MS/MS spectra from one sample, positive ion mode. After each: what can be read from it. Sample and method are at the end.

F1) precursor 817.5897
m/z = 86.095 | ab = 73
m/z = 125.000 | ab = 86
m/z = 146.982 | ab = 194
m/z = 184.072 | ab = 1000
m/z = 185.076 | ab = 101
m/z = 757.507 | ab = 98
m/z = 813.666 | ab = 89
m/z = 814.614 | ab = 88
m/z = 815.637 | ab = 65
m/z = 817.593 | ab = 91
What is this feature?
A weak lead: PC O-40:8, C48H82NO7P, [M+H]+. The selected precursor is its M+1 isotope peak. RT 14.5 min.

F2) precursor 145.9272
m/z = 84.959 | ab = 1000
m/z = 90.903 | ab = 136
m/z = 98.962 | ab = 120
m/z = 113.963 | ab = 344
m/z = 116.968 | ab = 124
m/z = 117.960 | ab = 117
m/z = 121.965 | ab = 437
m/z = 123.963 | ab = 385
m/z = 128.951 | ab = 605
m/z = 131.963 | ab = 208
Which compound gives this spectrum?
Likely inorganic or metal-containing ion. RT 15.0 min.

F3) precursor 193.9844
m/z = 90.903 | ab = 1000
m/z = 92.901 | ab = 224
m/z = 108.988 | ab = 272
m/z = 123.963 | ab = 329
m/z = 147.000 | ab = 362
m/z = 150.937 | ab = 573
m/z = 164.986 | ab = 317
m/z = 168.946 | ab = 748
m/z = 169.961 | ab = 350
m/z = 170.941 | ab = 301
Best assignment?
Likely inorganic or metal-containing ion. RT 15.0 min.

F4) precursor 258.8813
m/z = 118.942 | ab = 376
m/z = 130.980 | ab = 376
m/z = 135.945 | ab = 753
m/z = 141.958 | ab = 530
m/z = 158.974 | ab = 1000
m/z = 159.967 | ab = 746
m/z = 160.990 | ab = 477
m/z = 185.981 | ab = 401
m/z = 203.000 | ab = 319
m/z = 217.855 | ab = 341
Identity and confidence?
Likely inorganic or metal-containing ion. RT 15.0 min.

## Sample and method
Organism: Homo sapiens
Instrument: maXis 4G
Preparation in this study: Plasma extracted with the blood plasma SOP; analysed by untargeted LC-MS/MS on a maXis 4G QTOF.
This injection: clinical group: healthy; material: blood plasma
Dataset: Nobel twin study blood plasma
Tags: blood, serum, twins, NAFLD, Cirrhosis
